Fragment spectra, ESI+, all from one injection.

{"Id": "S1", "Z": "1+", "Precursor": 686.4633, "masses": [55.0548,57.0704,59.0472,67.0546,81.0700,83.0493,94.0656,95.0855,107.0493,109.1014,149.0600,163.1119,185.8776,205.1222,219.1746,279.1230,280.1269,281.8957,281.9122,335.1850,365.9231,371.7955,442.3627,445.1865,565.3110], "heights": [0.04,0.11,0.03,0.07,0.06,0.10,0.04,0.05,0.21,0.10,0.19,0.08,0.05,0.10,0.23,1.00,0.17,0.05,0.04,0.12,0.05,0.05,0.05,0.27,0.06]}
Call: Fragments: 445.1865 C24H29O8+, 279.1230 C15H19O5+. Likely formula C40H60O8 ([M+NH4]+, ion C40H64NO8+). Likely class: Benzene and substituted derivatives. Estimated probability 0.83. Elutes at 420 s.
Candidates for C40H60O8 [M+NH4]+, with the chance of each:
  CC(C)(C)c1cc(CCC(=O)OCC2(COC(=O)CCc3cc(C(C)(C)C)c(O)c(C(C)(C)C)c3)COCOC2)cc(C(C)(C)C)c1O (in silico): 14%
  CC(COC=O)(COC(=O)CCc1cc(C(C)(C)C)c(O)c(C(C)(C)C)c1)COC(=O)CCc1cc(C(C)(C)C)c(O)c(C(C)(C)C)c1: 5%
  not listed: 81%

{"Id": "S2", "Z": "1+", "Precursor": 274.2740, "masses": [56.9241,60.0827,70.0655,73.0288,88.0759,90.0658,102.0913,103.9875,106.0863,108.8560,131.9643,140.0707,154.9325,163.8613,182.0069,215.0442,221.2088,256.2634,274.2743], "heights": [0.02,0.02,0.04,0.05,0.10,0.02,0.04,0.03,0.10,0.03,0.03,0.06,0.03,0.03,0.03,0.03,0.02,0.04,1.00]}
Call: Losses from the precursor: H2O to 256.2634. Tentatively Lauryldiethanolamine, CCCCCCCCCCCCN(CCO)CCO or a related isomer (C16H35NO2, [M+H]+). Estimated probability 0.57. Elutes at 421 s.
Candidates, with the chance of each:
  Lauryldiethanolamine, CCCCCCCCCCCCN(CCO)CCO as [M+H]+: 33%
  Palmitic acid, CCCCCCCCCCCCCCCC(=O)O as [M+NH4]+: 27%
  not listed: 40%

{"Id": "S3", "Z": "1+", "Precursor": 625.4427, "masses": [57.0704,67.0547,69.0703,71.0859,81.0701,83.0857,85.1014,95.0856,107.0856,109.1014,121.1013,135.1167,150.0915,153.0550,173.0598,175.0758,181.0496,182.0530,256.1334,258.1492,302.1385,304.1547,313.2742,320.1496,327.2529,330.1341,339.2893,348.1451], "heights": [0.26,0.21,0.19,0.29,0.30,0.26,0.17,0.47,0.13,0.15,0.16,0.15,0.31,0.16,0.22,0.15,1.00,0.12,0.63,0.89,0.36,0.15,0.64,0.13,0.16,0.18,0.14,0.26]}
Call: Small ions: 150.0915 C9H12NO+, 95.0856 C7H11+, 83.0857 C6H11+, 81.0701 C6H9+, 71.0859 C5H11+. Formula: undetermined. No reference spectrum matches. Elutes at 422 s.

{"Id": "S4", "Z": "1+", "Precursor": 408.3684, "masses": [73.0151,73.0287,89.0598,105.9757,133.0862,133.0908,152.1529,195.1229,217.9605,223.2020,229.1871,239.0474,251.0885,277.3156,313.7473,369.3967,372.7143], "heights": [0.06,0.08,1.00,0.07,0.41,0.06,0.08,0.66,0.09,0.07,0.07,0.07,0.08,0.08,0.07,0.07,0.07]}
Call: Tentatively 2-[2-[2-(2-tetradecoxyethoxy)ethoxy]ethoxy]ethanol, CCCCCCCCCCCCCCOCCOCCOCCOCCO or a related isomer (C22H46O5, [M+NH4]+). Likely class: Organooxygen compounds. This scan alone may not settle the call. Estimated probability 0.59. Elutes at 423 s.
Candidates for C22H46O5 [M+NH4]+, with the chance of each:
  2-[2-[2-(2-tetradecoxyethoxy)ethoxy]ethoxy]ethanol, CCCCCCCCCCCCCCOCCOCCOCCOCCO: 59%
  not listed: 41%

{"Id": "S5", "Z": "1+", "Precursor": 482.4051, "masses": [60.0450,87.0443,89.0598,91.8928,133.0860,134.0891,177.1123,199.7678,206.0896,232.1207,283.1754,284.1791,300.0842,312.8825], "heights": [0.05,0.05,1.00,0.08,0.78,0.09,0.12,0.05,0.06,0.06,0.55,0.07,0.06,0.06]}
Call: Main product ions: 283.1754 C12H27O7+, 87.0443 C4H7O2+. Likely formula C25H52O7 ([M+NH4]+, ion C25H56NO7+). Likely class: Organooxygen compounds. Estimated probability 0.86. Elutes at 423 s.
Candidates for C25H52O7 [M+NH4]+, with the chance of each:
  CCCCCCCCCCCCCOCCOCCOCCOCCOCCOCCO: 27%
  CCCCCCCCCCCC(C)OCCOCCOCCOCCOCCOCCO (in silico): 8%
  not listed: 65%

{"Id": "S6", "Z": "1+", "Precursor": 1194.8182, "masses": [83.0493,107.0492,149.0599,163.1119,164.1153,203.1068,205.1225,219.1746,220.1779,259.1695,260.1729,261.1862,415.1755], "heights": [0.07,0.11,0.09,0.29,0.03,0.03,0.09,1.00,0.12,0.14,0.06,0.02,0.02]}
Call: Likely Antioxidant 1010, CC(C)(C)c1cc(CCC(=O)OCC(COC(=O)CCc2cc(C(C)(C)C)c(O)c(C(C)(C)C)c2)(COC(=O)CCc2cc(C(C)(C)C)c(O)c(C(C)(C)C)c2)COC(=O)CCc2cc(C(C)(C)C)c(O)c(C(C)(C)C)c2)cc(C(C)(C)C)c1O (C73H108O12, [M+NH4]+). Estimated probability 0.73. Elutes at 428 s.
Candidates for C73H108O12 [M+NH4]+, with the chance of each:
  Antioxidant 1010, CC(C)(C)c1cc(CCC(=O)OCC(COC(=O)CCc2cc(C(C)(C)C)c(O)c(C(C)(C)C)c2)(COC(=O)CCc2cc(C(C)(C)C)c(O)c(C(C)(C)C)c2)COC(=O)CCc2cc(C(C)(C)C)c(O)c(C(C)(C)C)c2)cc(C(C)(C)C)c1O: 73%
  not listed: 27%

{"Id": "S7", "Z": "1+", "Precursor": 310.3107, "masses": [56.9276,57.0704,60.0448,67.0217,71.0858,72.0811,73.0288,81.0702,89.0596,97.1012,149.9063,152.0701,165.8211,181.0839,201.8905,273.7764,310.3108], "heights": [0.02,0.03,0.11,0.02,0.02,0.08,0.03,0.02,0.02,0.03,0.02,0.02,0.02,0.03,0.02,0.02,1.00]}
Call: Assigned ions: 72.0811 C4H10N+, 60.0448 C2H6NO+, 57.0704 C4H9+. Likely formula C20H39NO ([M+H]+, ion C20H40NO+). Estimated probability 0.90. Elutes at 428 s.
Candidates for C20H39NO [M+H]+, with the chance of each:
  1-Hexadecanoylpyrrolidine, CCCCCCCCCCCCCCCC(=O)N1CCCC1: 32%
  not listed: 68%

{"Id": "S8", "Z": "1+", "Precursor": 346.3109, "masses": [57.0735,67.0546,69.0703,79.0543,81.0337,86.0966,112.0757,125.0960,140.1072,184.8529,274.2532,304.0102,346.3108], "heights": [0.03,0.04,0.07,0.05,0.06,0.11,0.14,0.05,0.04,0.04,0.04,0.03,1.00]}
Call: Main product ions: 112.0757 C6H10NO+, 86.0966 C5H12N+, 69.0703 C5H9+. Tentatively the lipid FA 18:3 amide of piperidine (C23H39NO, [M+H]+). Estimated probability 0.65. Elutes at 428 s.

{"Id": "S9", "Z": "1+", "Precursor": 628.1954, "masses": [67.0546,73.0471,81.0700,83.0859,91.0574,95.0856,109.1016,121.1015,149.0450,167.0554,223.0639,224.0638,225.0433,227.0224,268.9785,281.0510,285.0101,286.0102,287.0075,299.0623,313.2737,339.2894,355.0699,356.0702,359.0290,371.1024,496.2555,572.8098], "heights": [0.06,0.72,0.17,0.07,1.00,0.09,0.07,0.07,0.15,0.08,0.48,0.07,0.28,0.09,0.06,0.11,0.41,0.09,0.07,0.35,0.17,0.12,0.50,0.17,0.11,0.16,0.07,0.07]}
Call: Small ions: 149.0450 C5H9O5+, 121.1015 C9H13+, 95.0856 C7H11+, 83.0859 C6H11+, 81.0700 C6H9+. Formula: undetermined. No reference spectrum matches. Elutes at 429 s.

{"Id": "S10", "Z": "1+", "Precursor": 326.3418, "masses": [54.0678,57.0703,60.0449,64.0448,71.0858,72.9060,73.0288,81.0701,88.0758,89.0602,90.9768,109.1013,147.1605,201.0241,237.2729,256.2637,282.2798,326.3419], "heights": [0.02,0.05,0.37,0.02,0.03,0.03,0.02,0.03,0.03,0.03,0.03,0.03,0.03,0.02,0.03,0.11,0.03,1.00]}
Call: Peaks explained: 256.2637 C16H34NO+, 60.0449 C2H6NO+, 57.0703 C4H9+. Likely amylamine-C16:0, CCCCCCCCCCCCCCCC(=O)NCCCCC or a close isomer (C21H43NO, [M+H]+). Estimated probability 0.78. Elutes at 431 s.

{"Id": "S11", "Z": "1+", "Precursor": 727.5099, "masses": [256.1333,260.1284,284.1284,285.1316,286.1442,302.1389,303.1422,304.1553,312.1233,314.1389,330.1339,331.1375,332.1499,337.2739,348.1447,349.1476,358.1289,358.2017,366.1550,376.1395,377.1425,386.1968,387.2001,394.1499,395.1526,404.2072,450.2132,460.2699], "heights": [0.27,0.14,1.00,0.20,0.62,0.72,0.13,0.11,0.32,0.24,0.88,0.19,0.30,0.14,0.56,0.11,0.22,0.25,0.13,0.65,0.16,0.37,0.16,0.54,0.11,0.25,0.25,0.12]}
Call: Formula: undetermined. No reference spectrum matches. Elutes at 432 s.

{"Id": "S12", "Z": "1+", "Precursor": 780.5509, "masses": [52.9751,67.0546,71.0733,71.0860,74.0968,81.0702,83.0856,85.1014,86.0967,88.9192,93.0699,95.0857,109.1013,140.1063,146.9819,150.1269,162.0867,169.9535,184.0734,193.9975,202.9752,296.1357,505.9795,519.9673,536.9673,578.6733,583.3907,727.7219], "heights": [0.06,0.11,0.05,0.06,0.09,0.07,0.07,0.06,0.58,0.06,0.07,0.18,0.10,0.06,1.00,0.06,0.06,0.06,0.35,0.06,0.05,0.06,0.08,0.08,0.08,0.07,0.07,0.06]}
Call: Peaks explained: 146.9819 C2H5NaO4P+, 95.0857 C7H11+, 86.0967 C5H12N+. Tentative composition C42H80NNaO8P+. Likely class: Glycerophospholipids. Estimated probability 0.88. Elutes at 433 s.

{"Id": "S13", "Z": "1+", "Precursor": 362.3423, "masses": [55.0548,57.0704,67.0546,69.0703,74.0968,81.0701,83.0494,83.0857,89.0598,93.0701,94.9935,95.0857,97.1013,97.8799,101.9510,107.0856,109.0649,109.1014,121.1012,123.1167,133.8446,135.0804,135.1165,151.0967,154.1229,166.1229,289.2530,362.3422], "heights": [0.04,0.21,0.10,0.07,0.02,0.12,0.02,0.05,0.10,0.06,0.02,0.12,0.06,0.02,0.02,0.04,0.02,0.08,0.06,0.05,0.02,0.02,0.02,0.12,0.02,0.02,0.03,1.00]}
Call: Peaks explained: 95.0857 C7H11+, 81.0701 C6H9+, 67.0546 C5H7+, 57.0704 C4H9+. Likely formula C24H43NO ([M+H]+, ion C24H44NO+). Estimated probability 0.90. Elutes at 435 s.

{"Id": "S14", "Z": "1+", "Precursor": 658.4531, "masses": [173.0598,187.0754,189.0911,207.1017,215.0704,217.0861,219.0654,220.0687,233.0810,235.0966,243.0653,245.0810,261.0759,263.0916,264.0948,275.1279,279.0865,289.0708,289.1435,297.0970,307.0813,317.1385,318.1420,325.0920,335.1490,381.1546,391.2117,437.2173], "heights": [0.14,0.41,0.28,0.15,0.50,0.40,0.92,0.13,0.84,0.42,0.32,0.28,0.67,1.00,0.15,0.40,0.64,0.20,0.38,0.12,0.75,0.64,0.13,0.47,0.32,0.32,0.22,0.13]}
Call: Formula: undetermined. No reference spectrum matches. Elutes at 437 s.

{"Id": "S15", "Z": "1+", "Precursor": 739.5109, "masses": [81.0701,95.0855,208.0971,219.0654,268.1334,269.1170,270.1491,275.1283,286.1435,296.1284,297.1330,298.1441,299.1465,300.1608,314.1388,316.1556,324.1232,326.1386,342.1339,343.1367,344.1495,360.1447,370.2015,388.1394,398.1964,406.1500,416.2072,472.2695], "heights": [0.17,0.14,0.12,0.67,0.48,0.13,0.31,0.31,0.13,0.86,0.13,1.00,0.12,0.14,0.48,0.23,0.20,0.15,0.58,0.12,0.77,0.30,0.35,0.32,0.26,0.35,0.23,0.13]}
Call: Formula candidates: C40H71N2O10+, score 0.71. If C40H71N2O10+: fragments: 344.1495 C19H22NO5+, 342.1339 C19H20NO5+, 314.1388 C18H20NO4+, 298.1441 C18H20NO3+, 296.1284 C18H18NO3+, 219.0654 C12H11O4+. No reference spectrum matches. Elutes at 437 s.

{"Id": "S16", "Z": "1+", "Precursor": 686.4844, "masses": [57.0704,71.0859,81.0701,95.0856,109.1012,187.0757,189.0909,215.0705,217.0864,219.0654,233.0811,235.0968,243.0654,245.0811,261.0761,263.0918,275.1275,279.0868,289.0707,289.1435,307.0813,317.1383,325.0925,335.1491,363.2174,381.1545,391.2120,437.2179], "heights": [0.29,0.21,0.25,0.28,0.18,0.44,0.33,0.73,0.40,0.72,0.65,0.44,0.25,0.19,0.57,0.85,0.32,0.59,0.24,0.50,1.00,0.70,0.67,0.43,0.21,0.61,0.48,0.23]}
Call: Tentative composition C37H68NO10+. This scan alone may not settle the call. Estimated probability 0.71. Elutes at 437 s.

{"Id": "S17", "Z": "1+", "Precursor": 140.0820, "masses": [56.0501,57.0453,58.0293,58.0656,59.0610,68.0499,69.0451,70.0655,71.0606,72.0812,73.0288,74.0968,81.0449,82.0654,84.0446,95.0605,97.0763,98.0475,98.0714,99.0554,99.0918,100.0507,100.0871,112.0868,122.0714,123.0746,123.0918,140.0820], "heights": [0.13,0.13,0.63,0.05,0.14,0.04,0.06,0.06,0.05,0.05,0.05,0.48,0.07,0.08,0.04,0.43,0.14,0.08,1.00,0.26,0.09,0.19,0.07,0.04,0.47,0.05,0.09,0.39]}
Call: Losses from the precursor: H2O to 122.0714, C2H2O to 98.0714, HNCO to 97.0763, CH3NO to 95.0605. Assigned ions: 122.0714 C6H8N3+, 100.0507 C3H6N3O+, 99.0554 C4H7N2O+, 98.0714 C4H8N3+, 95.0605 C5H7N2+, 58.0293 C2H4NO+. Likely formula C6H9N3O ([M+H]+, ion C6H10N3O+). Estimated probability 0.82. Elutes at 438 s.

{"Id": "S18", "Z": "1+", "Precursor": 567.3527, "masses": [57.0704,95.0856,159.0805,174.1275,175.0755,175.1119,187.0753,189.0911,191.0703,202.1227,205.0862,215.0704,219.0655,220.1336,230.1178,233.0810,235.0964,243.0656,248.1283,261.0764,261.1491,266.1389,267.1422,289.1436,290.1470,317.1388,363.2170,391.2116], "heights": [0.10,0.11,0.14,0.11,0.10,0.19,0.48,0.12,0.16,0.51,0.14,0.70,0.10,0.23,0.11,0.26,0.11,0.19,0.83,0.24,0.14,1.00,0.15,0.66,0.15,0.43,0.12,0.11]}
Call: Small ions: 174.1275 C12H16N+, 95.0856 C7H11+, 57.0704 C4H9+. Formula: undetermined. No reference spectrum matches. Elutes at 439 s.

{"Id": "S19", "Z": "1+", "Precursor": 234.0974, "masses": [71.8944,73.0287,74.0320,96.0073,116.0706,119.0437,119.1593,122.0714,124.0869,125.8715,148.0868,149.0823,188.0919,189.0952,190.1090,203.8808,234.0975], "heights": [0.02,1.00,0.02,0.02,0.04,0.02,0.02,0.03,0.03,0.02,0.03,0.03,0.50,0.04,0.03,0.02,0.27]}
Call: Losses from the precursor: CH2O2 to 188.0919. Likely formula C9H15NO6 ([M+H]+, ion C9H16NO6+). Likely class: Carboxylic acids and derivatives. This scan alone may not settle the call. Estimated probability 0.81. Elutes at 442 s.
Candidates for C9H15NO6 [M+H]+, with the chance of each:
  2-[bis(2-formyloxyethyl)amino]ethyl formate, O=COCCN(CCOC=O)CCOC=O: 41%
  3-[bis(2-formyloxyethyl)amino]propanoic acid, O=COCCN(CCOC=O)CCC(=O)O: 4%
  not listed: 55%

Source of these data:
Organism or sample type: Homo sapiens
MS platform: Q Exactive
Material: human milk
Keywords: Human milk, Breastmilk
